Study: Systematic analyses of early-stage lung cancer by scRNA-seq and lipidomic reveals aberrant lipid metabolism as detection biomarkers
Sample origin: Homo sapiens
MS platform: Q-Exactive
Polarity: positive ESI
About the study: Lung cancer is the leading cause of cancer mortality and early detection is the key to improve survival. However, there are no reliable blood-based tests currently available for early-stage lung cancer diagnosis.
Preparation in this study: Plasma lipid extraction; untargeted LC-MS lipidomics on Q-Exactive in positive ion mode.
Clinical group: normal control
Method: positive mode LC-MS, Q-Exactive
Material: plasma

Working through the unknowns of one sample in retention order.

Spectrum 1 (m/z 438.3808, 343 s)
Abundant (>30%):
102.1284
Less abundant (10-30%):
89.0605,133.0862,239.1495 [C10H23O6+]
Low abundance (<10%):
59.0611,60.0814,90.9772,91.9304,103.1317,234.9507,302.9386
What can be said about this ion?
Ion formula probably C23H52NO6+. Likely class: Organooxygen compounds.

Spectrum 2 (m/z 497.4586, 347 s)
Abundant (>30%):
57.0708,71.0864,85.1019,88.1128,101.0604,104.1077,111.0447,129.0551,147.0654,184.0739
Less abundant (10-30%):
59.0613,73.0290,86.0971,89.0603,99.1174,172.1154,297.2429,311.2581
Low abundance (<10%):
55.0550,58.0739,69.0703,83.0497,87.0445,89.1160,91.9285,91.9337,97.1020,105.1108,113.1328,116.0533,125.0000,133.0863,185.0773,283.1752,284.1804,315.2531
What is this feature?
Small ions: 104.1077 C5H14NO+, 99.1174 C7H15+, 89.0603 C4H9O2+, 88.1128 C5H14N+, 87.0445 C4H7O2+, 86.0971 C5H12N+, 85.1019 C6H13+, 73.0290 C3H5O2+, 71.0864 C5H11+, 59.0613 C2H7N2+, 57.0708 C4H9+.

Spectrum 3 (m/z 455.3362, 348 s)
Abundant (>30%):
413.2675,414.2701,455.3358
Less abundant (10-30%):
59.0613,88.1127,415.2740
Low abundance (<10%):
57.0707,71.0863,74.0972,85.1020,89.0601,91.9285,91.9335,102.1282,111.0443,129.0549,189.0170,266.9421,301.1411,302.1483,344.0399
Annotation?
Small ions: 102.1282 C6H16N+, 88.1127 C5H14N+, 85.1020 C6H13+, 71.0863 C5H11+, 59.0613 C2H7N2+, 57.0707 C4H9+.

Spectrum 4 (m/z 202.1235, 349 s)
Abundant (>30%):
174.0917 [C11H12NO+],202.1230 [precursor]
Low abundance (<10%):
145.0888,173.0838,175.0951
Which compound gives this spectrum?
Tentatively 6-ethoxy-2,4-dimethylquinoline, CCOc1ccc2nc(C)cc(C)c2c1 (C13H15NO, [M+H]+). Likely class: Quinolines and derivatives.
Chance of each structure for C13H15NO [M+H]+: 6-ethoxy-2,4-dimethylquinoline, CCOc1ccc2nc(C)cc(C)c2c1 (0.67) | not listed (0.33)

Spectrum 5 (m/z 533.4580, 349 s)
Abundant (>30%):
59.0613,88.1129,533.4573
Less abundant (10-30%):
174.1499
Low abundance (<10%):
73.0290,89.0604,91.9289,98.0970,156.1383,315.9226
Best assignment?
The ion is C32H62NaO4+. Another ion of the same compound would help confirm this. Much of the strong signal is not assigned to this ion.

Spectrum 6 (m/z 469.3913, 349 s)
Abundant (>30%):
57.0707 [C4H9+],59.0613,71.0863 [C5H11+],81.0706 [C6H9+],85.0292 [C4H5O2+],85.1018 [C6H13+],88.1128,95.0860 [C7H11+],415.3596 [C28H47O2+],433.3716 [C28H49O3+]
Less abundant (10-30%):
55.0550 [C4H7+],69.0707 [C5H9+],83.0861 [C6H11+],89.0603,91.9306,97.1019 [C7H13+],109.1014 [C8H13+],111.0454 [C6H7O2+],129.0551 [C6H9O3+],133.1011 [C10H13+],147.0651 [C6H11O4+],161.1332 [C12H17+]
Low abundance (<10%):
67.0549 [C5H7+],70.0660,91.0550 [C7H7+],93.0704 [C7H9+],101.0602 [C5H9O2+],102.1284,105.0700 [C8H9+],107.0857 [C8H11+],135.1169 [C10H15+],163.1486 [C12H19+],283.1763,291.2333,397.3474 [C28H45O+],416.3620
What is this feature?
Ion formula probably C28H53O5+. This scan alone may not settle the call.

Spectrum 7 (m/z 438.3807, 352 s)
Abundant (>30%):
102.1284
Less abundant (10-30%):
89.0604,133.0865,239.1493 [C10H23O6+]
Low abundance (<10%):
59.0612,88.1131,90.9772,91.9308,103.1316,234.9511,302.9380
What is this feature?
Ion formula probably C23H52NO6+. Likely class: Organooxygen compounds.

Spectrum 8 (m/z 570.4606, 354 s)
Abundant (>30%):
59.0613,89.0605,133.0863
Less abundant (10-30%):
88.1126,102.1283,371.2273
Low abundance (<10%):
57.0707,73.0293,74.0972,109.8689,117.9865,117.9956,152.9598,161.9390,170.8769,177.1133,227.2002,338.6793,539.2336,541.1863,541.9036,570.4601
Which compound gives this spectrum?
Small ions: 102.1283 C6H16N+, 89.0605 C4H9O2+, 88.1126 C5H14N+, 73.0293 C3H5O2+, 59.0613 C2H7N2+.

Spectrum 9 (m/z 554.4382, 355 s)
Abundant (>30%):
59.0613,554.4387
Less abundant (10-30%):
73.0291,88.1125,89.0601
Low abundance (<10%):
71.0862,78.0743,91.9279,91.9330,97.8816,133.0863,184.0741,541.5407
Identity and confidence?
Small ions: 89.0601 C4H9O2+, 88.1125 C5H14N+, 73.0291 C3H5O2+, 59.0613 C2H7N2+.

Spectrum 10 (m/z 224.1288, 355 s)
Abundant (>30%):
93.0706 [C7H9+],165.0550 [C9H9O3+],224.1284 [precursor]
Less abundant (10-30%):
58.0660 [C3H8N+],79.0548 [C6H7+],91.0548 [C7H7+],102.1284,121.0652 [C8H9O+],138.0009,138.9845,142.0348,149.0235,156.0113,180.0108,197.0375
Low abundance (<10%):
59.0611,60.0815 [C3H10N+],89.0599,91.9274,91.9328,95.0496,119.0191,119.0495 [C8H7O+],119.9789,122.9899,141.0134,150.0268,160.0455,162.0010,163.9681,164.9209,165.1390,166.9802,179.0273,182.0404,183.0927
Which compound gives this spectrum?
Ion formula probably C12H18NO3+.

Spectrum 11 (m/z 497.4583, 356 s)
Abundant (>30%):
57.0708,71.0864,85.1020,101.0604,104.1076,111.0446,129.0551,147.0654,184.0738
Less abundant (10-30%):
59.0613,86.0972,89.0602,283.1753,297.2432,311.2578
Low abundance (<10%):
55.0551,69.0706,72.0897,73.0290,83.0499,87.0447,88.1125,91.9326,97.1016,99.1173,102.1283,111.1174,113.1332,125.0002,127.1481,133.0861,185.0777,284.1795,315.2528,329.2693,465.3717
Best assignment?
Small ions: 113.1332 C8H17+, 104.1076 C5H14NO+, 99.1173 C7H15+, 89.0602 C4H9O2+, 87.0447 C4H7O2+, 86.0972 C5H12N+, 85.1020 C6H13+, 71.0864 C5H11+, 59.0613 C2H7N2+, 57.0708 C4H9+.

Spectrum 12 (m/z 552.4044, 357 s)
Abundant (>30%):
184.0738 [C5H15NO4P+]
Less abundant (10-30%):
59.0614,86.0970 [C5H12N+],552.4045 [precursor]
Low abundance (<10%):
88.1125 [C5H14N+],91.9316,102.1281 [C6H16N+],125.0000,162.0304,230.8539,406.3860,406.7130,481.3024
Which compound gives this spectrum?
Probably PC O-20:0, C28H58NO7P, as [M+H]+.

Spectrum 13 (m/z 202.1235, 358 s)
Abundant (>30%):
174.0917 [C11H12NO+],202.1230 [precursor]
Low abundance (<10%):
145.0884,173.0840,175.0952
Which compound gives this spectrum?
Tentatively 6-ethoxy-2,4-dimethylquinoline, CCOc1ccc2nc(C)cc(C)c2c1 (C13H15NO, [M+H]+).
Chance of each structure for C13H15NO [M+H]+: 6-ethoxy-2,4-dimethylquinoline, CCOc1ccc2nc(C)cc(C)c2c1 (0.67) | not listed (0.33)

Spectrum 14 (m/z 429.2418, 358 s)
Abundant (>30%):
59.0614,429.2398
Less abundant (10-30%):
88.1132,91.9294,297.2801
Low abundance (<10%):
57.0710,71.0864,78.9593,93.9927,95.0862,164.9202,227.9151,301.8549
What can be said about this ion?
Small ions: 95.0862 C7H11+, 88.1132 C5H14N+, 71.0864 C5H11+, 59.0614 C2H7N2+, 57.0710 C4H9+. Ranked ion formulas (unconfirmed): C21H37N2O5S+, score 0.14.

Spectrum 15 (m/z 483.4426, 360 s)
Abundant (>30%):
57.0709 [C4H9+],59.0613,71.0864 [C5H11+],85.1020 [C6H13+],88.1129,89.0604,101.0605 [C5H9O2+],111.0446 [C6H7O2+],129.0553 [C6H9O3+],147.0654 [C6H11O4+]
Less abundant (10-30%):
91.9304,102.1282,133.0861,283.1759,297.2432 [C18H33O3+]
Low abundance (<10%):
56.9017,73.0292 [C3H5O2+],99.1174 [C7H15+],113.1337 [C8H17+],177.1128,274.7804
What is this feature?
C30H59O4+; most likely C30H58O4 as [M+H]+. No structure assigned. Likely class: Fatty Acyls. This scan alone may not settle the call.
Chance of each structure for C30H58O4 [M+H]+: bis(10-methylundecyl) hexanedioate, CC(C)CCCCCCCCCOC(=O)CCCCC(=O)OCCCCCCCCCC(C)C (0.13) | didodecyl hexanedioate, CCCCCCCCCCCCOC(=O)CCCCC(=O)OCCCCCCCCCCCC (0.12) | bis(2-ethyldecyl) hexanedioate, CCCCCCCCC(CC)COC(=O)CCCCC(=O)OCC(CC)CCCCCCCC (0.04) | bis(2-butyloctyl) hexanedioate, CCCCCCC(CCCC)COC(=O)CCCCC(=O)OCC(CCCC)CCCCCC (0.03) | not listed (0.68)

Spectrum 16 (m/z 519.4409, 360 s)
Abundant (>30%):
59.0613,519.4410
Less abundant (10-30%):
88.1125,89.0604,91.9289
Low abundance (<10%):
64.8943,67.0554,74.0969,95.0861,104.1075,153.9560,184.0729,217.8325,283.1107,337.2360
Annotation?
Ion formula probably C31H60NaO4+. Another ion of the same compound would help confirm this.
